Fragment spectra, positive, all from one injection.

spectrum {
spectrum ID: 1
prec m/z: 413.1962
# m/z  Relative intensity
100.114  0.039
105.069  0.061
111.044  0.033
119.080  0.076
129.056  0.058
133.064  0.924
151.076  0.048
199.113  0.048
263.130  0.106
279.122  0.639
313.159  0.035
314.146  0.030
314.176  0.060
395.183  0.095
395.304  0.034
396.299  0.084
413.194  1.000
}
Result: Likely formula C24H28O6 ([M+H]+, ion C24H29O6+). Elutes at 46 s.
Fragment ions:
- 413.194 precursor
- 395.183 C24H27O5+ (loss of H2O)
- 279.122 C15H19O5+ (loss of C9H10O)
- 263.130 C15H19O4+ (loss of C9H10O2)
- 151.076 C9H11O2+
- 133.064 C9H9O+
- 129.056 C6H9O3+
- 105.069 C8H9+

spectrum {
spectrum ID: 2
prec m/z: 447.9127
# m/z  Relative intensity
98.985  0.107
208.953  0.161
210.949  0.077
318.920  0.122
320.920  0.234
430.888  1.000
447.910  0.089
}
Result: Likely inorganic or metal-containing ion. Elutes at 47 s.

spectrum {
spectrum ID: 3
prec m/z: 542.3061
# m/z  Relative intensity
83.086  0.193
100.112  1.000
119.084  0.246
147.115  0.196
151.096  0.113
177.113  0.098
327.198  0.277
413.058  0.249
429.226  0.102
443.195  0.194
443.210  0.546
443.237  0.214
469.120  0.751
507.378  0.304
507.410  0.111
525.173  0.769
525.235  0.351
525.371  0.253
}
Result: Low-mass fragments fit 100.112 C6H14N+, 83.086 C6H11+. No formula scored well. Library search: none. Elutes at 47 s.

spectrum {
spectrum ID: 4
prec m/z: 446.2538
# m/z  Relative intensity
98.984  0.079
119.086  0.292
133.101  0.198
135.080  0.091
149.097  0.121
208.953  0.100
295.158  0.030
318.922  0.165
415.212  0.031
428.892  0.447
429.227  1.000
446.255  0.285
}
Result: Ion formula probably C25H36NO6+. Another ion of the same compound would help confirm this. Elutes at 49 s.
Fragment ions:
- 446.255 precursor
- 429.227 C25H33O6+ (loss of NH3)
- 149.097 C10H13O+
- 135.080 C9H11O+
- 133.101 C10H13+
- 119.086 C9H11+

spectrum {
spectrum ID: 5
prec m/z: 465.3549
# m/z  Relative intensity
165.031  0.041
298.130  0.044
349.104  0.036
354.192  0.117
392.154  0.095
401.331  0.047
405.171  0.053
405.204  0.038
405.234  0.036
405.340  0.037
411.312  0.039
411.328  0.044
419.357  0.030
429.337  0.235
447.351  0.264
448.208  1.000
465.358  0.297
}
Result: Ion formula probably C28H49O5+. This scan alone may not settle the call. Elutes at 49 s.

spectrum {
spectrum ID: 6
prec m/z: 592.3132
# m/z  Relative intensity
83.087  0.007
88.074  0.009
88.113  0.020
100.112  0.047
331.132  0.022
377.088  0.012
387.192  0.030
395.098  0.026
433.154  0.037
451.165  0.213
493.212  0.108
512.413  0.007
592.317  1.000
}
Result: Low-mass fragments fit 100.112 C6H14N+, 88.113 C5H14N+. No formula scored well. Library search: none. Elutes at 50 s.

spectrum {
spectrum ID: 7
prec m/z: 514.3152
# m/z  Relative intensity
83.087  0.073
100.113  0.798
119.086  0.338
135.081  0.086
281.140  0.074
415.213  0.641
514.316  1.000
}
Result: Low-mass fragments fit 135.081 C9H11O+, 119.086 C9H11+, 100.113 C6H14N+. Candidate ion formulas, none certain: C30H44NO6+, score 0.27. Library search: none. Elutes at 52 s.

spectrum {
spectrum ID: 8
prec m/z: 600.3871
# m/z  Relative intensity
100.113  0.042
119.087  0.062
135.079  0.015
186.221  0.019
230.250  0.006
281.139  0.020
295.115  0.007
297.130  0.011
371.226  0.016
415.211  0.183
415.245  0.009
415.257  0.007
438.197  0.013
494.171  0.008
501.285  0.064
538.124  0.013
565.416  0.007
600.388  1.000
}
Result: Low-mass fragments fit 119.087 C9H11+, 100.113 C6H14N+. Candidate ion formulas, none certain: C33H55NNaO7+, score 0.19. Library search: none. Elutes at 53 s.

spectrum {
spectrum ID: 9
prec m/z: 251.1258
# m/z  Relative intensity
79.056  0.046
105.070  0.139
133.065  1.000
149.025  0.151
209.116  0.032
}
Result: Likely formula C14H18O4 ([M+H]+, ion C14H19O4+). Class: Benzene and substituted derivatives. Elutes at 54 s.
Fragment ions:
- 133.065 C9H9O+ (loss of C5H10O3)
- 105.070 C8H9+ (loss of C6H10O4)

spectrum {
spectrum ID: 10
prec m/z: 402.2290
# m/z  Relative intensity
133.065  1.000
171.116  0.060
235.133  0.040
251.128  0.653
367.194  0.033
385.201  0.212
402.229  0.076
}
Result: Ion formula probably C23H32NO5+. Elutes at 54 s.
Fragment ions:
- 402.229 precursor
- 385.201 C23H29O5+ (loss of NH3)
- 251.128 C14H19O4+ (loss of C9H13NO)
- 171.116 C13H15+
- 133.065 C9H9O+

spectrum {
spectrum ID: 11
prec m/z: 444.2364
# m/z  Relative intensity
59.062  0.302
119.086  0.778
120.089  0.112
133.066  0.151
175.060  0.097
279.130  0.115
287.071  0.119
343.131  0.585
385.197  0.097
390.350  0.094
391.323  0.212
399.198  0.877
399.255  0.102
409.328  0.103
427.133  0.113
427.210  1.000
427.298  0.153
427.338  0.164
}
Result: Losses from the precursor: NH3 to 427.210. Low-mass fragments fit 119.086 C9H11+. Candidate ion formulas, none certain: C20H34N3O8+, score 0.15. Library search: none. Elutes at 54 s.

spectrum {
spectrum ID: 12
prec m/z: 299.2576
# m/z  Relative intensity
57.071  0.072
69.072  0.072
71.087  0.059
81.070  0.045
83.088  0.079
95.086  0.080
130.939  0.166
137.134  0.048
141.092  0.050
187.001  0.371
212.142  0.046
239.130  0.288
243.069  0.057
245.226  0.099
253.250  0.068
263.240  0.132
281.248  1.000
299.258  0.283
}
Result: Composition C18H35O3+; not identified further. This scan alone may not settle the call. Elutes at 56 s.
Fragment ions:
- 299.258 precursor
- 281.248 C18H33O2+ (loss of H2O)
- 245.226 C18H29+ (loss of 3 H2O)
- 141.092 C8H13O2+ (loss of C10H22O)
- 95.086 C7H11+
- 81.070 C6H9+
Ranked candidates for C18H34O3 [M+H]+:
- FA 18:1+1O, CCCCCCCCC1OC1CCCCCCCC(=O)O (0.25)
- 10-Oxooctadecanoic acid, CCCCCCCCC(=O)CCCCCCCCC(=O)O (0.16)
- 4-Oxooctadecanoic acid, CCCCCCCCCCCCCCC(=O)CCC(=O)O (0.03)
- other (0.56)

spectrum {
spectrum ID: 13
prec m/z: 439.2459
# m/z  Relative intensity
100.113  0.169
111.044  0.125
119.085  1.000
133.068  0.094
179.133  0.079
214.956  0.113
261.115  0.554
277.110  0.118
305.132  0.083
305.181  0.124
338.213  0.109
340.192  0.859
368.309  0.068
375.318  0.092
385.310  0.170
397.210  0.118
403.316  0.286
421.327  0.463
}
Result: Low-mass fragments fit 119.085 C9H11+, 100.113 C6H14N+. No formula scored well. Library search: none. Elutes at 57 s.

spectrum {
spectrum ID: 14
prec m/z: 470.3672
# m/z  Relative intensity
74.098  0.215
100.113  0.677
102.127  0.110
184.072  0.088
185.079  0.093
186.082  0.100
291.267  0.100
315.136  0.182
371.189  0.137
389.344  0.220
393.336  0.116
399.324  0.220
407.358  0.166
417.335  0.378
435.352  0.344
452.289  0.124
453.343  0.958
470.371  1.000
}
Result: Ion formula probably C23H52NO8+. This scan alone may not settle the call. Elutes at 57 s.
Fragment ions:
- 470.371 precursor
- 453.343 C23H49O8+ (loss of NH3)
- 291.267 C20H35O+ (loss of C3H17NO7)

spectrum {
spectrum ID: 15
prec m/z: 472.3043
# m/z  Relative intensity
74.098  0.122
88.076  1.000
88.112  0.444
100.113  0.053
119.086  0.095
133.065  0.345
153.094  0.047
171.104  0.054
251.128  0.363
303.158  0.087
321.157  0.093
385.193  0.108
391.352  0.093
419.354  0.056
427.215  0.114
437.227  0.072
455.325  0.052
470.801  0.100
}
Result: Low-mass fragments fit 119.086 C9H11+, 100.113 C6H14N+, 88.112 C5H14N+, 88.076 C4H10NO+. Candidate ion formulas, none certain: C28H42NO5+, score 0.30. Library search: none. Elutes at 57 s.

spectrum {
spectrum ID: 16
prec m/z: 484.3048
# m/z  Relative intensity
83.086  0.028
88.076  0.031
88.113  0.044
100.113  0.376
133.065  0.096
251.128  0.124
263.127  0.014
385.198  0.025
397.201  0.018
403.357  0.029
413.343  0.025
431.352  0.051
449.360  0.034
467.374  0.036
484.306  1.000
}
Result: Low-mass fragments fit 100.113 C6H14N+, 88.113 C5H14N+, 88.076 C4H10NO+, 83.086 C6H11+. Candidate ion formulas, none certain: C29H42NO5+, score 0.29; C22H47NO8P+, score 0.19. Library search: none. Elutes at 57 s.

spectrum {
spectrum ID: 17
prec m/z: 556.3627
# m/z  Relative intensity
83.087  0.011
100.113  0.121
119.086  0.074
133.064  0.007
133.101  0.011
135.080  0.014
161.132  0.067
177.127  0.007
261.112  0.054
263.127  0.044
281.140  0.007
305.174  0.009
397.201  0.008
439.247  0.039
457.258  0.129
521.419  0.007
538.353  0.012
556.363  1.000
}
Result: Candidate ion formulas, none certain: C33H50NO6+, score 0.61; C26H55NO9P+, score 0.36. Assuming C33H50NO6+: fragments: 538.353 C33H48NO5+, 457.258 C27H37O6+, 439.247 C27H35O5+, 397.201 C24H29O5+, 305.174 C18H25O4+, 281.140 C15H21O5+, 263.127 C15H19O4+, 261.112 C15H17O4+, 177.127 C12H17O+, 161.132 C12H17+, 135.080 C9H11O+, 133.101 C10H13+, 133.064 C9H9O+, 119.086 C9H11+, 100.113 C6H14N+, 83.087 C6H11+. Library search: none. Elutes at 58 s.

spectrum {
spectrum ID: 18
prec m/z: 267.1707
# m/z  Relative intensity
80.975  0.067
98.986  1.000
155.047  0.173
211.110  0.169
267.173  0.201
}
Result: Composition C12H28O4P+; not identified further. May be an in-source fragment. Elutes at 61 s.

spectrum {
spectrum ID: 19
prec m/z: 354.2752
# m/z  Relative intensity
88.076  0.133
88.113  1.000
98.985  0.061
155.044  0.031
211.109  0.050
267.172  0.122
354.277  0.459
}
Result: Candidate ion formulas, none certain: C19H36N3O3+, score 0.65. If right, neutral C19H35N3O3, [M+H]+. Assuming C19H36N3O3+: peaks explained: 267.172 C14H23N2O3+, 211.109 C10H15N2O3+, 88.113 C5H14N+, 88.076 C4H10NO+. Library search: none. Elutes at 62 s.

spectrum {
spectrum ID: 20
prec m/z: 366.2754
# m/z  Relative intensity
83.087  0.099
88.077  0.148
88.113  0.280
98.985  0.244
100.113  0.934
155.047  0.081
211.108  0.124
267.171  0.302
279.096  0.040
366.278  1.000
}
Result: Ion formula probably C18H41NO4P+. Class: Organic phosphoric acids and derivatives. Elutes at 62 s.
Fragment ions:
- 366.278 precursor
- 267.171 C12H28O4P+ (loss of C6H13N)
- 211.108 C8H20O4P+ (loss of C10H21N)
- 155.047 C4H12O4P+
- 100.113 C6H14N+
- 98.985 H4O4P+
- 88.113 C5H14N+
- 88.077 C4H10NO+
- 83.087 C6H11+

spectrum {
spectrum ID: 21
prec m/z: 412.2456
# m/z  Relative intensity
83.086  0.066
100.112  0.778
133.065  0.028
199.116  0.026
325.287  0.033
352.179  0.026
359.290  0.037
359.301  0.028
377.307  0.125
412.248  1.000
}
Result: Low-mass fragments fit 100.112 C6H14N+, 83.086 C6H11+. No formula scored well. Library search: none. Elutes at 62 s.

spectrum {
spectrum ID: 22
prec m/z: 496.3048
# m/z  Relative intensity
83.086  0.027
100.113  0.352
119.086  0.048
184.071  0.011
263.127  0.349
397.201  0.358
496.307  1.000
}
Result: Low-mass fragments fit 119.086 C9H11+, 100.113 C6H14N+, 83.086 C6H11+. No formula scored well. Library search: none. Elutes at 63 s.

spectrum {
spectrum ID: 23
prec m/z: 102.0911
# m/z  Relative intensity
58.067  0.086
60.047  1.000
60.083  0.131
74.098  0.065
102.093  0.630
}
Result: Ion formula probably C5H12NO+. Elutes at 64 s.

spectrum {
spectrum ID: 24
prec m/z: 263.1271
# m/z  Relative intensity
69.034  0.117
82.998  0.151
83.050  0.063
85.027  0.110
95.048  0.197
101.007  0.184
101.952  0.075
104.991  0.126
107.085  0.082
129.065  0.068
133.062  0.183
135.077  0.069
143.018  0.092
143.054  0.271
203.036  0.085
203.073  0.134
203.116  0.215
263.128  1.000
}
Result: Composition C15H19O4+; not identified further. This scan alone may not settle the call. Elutes at 64 s.

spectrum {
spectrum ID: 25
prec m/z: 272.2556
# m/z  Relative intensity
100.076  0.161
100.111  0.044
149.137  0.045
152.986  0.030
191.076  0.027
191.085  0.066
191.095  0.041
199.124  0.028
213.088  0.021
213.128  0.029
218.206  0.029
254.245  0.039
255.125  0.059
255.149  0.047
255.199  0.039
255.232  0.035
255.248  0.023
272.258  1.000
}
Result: Losses from the precursor: H2O to 254.245. No formula scored well. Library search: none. Elutes at 64 s.

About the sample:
Organism or sample type: Homo sapiens
Method: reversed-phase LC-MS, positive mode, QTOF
Material: plasma
Clinical group: scleroderma, low risk of PAH
Treatment: peak exercise
Data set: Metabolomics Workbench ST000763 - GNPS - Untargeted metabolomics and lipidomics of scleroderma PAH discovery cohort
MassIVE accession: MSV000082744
